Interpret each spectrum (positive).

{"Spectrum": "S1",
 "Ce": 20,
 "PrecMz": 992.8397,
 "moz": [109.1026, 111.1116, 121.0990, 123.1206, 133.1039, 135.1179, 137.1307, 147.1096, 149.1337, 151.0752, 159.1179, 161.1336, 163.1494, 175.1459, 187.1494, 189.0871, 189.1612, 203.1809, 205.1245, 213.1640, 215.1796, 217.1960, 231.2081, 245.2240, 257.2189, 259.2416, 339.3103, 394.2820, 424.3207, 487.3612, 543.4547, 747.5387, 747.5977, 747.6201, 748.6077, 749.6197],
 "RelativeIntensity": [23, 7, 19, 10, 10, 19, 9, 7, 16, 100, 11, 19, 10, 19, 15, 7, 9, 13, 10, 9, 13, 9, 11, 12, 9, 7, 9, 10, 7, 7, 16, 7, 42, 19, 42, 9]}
Low-mass fragments fit 161.1336 C12H17+, 159.1179 C12H15+. Eluted at 552 s.

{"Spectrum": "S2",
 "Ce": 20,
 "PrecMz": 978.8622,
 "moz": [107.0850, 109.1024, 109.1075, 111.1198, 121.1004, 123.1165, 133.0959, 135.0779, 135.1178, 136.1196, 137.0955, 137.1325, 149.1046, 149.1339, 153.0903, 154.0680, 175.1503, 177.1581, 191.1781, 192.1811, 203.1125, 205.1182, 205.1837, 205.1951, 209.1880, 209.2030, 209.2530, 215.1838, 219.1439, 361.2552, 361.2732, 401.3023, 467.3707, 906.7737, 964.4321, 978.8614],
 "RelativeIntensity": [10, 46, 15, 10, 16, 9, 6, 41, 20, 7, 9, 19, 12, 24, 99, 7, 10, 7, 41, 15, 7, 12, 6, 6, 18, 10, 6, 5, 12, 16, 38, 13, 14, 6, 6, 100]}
Low-mass fragments fit 137.1325 C10H17+, 123.1165 C9H15+, 107.0850 C8H11+. Eluted at 552 s.

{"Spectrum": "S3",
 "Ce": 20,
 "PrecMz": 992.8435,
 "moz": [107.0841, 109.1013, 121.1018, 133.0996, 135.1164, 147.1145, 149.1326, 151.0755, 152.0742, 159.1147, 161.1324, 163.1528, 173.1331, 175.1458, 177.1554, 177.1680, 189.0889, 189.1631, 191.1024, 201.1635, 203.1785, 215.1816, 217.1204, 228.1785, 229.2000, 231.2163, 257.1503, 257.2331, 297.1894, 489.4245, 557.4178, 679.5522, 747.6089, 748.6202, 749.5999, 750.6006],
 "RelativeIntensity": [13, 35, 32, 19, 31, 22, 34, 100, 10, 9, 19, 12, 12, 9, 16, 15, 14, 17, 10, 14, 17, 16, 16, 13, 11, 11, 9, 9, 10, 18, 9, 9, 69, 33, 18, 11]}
Low-mass fragments fit 173.1331 C13H17+, 161.1324 C12H17+, 149.1326 C11H17+, 109.1013 C8H13+. Eluted at 552 s.

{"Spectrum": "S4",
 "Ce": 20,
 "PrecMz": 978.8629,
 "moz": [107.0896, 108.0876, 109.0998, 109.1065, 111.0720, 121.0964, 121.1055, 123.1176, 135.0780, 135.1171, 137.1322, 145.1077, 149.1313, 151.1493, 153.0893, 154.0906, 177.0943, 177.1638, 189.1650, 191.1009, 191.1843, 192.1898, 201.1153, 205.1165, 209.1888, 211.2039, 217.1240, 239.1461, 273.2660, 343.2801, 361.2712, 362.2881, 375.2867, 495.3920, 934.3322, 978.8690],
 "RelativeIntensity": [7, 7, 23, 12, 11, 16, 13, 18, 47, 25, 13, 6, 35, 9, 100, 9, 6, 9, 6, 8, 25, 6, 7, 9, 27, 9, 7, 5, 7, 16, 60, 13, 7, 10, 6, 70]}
Low-mass fragments fit 151.1493 C11H19+, 145.1077 C5H13N4O+, 137.1322 C10H17+, 123.1176 C9H15+. Eluted at 552 s.

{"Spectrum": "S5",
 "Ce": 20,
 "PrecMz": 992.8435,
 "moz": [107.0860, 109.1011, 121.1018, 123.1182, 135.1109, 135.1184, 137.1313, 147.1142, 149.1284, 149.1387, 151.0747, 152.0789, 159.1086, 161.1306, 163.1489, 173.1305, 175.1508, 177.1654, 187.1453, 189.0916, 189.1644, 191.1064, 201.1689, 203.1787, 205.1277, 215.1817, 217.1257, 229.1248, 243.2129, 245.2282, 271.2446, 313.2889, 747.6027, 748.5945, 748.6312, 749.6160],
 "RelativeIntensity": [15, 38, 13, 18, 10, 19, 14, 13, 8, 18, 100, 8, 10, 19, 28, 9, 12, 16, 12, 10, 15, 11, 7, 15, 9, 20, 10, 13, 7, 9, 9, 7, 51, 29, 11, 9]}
Low-mass fragments fit 163.1489 C12H19+, 149.1387 C5H17N4O+, 109.1011 C8H13+, 107.0860 C8H11+. Eluted at 553 s.

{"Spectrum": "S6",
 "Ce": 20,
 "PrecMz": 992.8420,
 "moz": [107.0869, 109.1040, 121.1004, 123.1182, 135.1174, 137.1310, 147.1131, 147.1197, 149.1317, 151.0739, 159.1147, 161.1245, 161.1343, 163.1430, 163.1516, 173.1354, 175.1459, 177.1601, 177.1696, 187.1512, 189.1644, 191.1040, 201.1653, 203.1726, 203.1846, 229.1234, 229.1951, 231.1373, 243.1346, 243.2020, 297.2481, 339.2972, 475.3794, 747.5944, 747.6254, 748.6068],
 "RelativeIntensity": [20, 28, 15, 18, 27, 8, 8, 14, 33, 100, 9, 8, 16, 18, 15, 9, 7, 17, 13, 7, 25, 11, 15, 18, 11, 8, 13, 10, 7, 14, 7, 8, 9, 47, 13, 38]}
Low-mass fragments fit 163.1430 C7H19N2O2+. Eluted at 553 s.

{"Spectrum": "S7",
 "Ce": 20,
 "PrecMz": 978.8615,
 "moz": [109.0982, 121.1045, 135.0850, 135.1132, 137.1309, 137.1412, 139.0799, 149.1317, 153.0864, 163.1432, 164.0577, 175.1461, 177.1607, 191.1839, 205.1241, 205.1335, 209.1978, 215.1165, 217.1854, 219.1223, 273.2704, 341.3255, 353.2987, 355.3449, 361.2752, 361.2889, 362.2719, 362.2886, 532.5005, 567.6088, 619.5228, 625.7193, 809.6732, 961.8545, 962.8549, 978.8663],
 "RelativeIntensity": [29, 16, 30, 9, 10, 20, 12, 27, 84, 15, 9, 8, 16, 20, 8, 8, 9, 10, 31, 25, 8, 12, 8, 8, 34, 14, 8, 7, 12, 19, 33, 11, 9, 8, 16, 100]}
Low-mass fragments fit 163.1432 C7H19N2O2+. Eluted at 553 s.

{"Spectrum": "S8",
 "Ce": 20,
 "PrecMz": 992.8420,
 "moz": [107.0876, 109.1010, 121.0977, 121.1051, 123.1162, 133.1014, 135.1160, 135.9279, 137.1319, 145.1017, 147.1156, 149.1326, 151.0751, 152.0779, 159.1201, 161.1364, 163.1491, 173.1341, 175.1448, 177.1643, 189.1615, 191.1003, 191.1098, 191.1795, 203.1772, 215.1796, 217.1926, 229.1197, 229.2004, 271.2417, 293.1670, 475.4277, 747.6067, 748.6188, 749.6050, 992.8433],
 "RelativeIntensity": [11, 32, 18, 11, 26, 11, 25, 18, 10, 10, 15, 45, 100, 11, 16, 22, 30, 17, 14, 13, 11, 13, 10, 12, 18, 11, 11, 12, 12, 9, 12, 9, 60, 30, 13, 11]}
Low-mass fragments fit 163.1491 C12H19+, 149.1326 C11H17+, 145.1017 C11H13+, 137.1319 C10H17+, 133.1014 C10H13+, 109.1010 C8H13+. Eluted at 553 s.

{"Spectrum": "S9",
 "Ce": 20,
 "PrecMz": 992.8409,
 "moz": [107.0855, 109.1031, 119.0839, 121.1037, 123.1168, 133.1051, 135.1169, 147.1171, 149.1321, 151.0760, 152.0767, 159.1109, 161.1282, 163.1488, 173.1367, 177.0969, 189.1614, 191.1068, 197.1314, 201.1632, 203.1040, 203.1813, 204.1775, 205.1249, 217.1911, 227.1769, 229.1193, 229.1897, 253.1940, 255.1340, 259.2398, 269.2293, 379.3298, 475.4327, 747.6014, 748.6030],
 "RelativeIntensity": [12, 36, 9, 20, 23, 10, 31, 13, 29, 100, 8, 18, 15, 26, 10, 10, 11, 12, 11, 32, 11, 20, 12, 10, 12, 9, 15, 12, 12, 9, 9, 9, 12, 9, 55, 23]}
Low-mass fragments fit 163.1488 C12H19+, 149.1321 C11H17+, 147.1171 C11H15+, 123.1168 C9H15+, 107.0855 C8H11+. Eluted at 554 s.

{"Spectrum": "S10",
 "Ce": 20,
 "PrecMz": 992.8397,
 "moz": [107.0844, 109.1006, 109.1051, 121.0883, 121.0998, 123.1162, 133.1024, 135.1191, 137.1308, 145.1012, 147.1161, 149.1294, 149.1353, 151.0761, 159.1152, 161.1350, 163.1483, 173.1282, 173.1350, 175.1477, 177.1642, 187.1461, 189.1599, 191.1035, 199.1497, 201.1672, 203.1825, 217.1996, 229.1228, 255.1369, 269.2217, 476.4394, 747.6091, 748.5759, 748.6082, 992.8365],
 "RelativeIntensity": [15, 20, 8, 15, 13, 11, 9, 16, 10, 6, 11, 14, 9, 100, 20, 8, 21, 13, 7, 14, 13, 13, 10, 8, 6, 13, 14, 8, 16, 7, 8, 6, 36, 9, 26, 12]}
Low-mass fragments fit 163.1483 C12H19+, 145.1012 C11H13+, 109.1006 C8H13+. Eluted at 555 s.

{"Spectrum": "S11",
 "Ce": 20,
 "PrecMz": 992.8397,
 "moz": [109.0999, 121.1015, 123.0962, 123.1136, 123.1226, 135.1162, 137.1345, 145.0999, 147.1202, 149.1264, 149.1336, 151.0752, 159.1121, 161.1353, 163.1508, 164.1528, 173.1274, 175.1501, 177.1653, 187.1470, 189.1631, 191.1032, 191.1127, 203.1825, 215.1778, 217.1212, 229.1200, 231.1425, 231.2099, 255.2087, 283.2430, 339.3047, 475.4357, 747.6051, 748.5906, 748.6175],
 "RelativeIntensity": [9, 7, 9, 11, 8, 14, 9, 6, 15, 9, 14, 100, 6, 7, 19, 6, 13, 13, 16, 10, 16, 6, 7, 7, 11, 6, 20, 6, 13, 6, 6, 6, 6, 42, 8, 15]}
Low-mass fragments fit 149.1336 C11H17+. Eluted at 555 s.

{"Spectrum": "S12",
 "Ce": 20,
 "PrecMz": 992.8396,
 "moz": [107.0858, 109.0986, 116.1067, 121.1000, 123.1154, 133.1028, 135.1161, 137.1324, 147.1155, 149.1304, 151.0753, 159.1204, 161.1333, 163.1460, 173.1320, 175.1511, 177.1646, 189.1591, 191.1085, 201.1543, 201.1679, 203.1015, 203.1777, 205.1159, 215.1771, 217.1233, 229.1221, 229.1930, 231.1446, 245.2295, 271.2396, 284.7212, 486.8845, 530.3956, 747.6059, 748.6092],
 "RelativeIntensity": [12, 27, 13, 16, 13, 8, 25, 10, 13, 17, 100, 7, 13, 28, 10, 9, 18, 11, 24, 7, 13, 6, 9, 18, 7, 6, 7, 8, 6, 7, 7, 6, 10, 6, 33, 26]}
Low-mass fragments fit 161.1333 C12H17+, 137.1324 C10H17+, 107.0858 C8H11+. Eluted at 555 s.

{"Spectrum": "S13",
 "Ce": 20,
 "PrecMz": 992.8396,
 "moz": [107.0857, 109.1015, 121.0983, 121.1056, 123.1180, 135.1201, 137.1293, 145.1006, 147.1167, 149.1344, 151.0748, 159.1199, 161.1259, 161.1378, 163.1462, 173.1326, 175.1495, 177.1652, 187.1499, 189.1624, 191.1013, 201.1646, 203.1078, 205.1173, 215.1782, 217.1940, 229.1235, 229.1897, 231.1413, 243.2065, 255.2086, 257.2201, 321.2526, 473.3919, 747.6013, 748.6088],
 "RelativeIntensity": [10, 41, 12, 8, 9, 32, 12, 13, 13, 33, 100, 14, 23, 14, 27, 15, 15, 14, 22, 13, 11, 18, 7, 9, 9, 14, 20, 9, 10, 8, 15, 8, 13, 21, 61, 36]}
Low-mass fragments fit 173.1326 C13H17+, 147.1167 C11H15+, 123.1180 C9H15+, 109.1015 C8H13+, 107.0857 C8H11+. Eluted at 555 s.

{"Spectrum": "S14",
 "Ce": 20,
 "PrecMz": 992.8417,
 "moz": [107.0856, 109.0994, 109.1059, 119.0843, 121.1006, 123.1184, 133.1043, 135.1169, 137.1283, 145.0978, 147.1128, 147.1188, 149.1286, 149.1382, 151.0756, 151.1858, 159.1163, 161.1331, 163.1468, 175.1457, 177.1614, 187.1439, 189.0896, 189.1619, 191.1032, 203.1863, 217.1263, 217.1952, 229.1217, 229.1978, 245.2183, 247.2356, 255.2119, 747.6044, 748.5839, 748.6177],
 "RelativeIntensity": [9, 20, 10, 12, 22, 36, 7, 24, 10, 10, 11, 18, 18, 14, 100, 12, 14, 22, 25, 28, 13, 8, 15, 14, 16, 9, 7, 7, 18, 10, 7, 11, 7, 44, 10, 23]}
Low-mass fragments fit 161.1331 C12H17+, 159.1163 C12H15+, 107.0856 C8H11+. Eluted at 556 s.

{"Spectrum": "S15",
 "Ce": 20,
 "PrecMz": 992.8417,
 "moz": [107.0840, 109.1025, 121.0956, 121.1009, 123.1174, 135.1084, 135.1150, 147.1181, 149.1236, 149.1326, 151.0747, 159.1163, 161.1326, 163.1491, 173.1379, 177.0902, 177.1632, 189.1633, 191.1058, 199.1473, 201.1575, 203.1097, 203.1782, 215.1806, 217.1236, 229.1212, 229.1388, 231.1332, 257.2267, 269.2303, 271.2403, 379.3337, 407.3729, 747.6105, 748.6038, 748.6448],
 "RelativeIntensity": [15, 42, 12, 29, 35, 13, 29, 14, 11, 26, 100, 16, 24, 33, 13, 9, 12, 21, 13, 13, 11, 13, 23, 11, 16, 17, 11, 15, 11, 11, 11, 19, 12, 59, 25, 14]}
Low-mass fragments fit 163.1491 C12H19+, 161.1326 C12H17+, 159.1163 C12H15+, 149.1326 C11H17+, 147.1181 C11H15+, 123.1174 C9H15+. Eluted at 556 s.

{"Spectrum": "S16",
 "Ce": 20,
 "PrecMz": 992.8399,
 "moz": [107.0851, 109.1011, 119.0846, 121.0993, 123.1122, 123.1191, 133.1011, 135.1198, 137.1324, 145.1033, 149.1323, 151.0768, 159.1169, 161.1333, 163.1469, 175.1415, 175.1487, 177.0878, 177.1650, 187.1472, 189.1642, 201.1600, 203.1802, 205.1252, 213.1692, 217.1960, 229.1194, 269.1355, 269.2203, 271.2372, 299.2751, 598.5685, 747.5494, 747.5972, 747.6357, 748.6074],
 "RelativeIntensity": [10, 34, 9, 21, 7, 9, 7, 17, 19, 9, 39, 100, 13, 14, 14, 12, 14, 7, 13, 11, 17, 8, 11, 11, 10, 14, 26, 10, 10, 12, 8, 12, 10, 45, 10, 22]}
Low-mass fragments fit 161.1333 C12H17+, 159.1169 C12H15+, 149.1323 C11H17+, 137.1324 C10H17+, 133.1011 C10H13+, 109.1011 C8H13+, 107.0851 C8H11+. Eluted at 556 s.

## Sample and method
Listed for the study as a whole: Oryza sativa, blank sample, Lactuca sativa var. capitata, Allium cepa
Instrument: Waters Xevo G2 Q-Tof
Sample: organism: Allium fistulosum; growth med: soil (promix and vermiculite); tissue: leaf, stem
Project: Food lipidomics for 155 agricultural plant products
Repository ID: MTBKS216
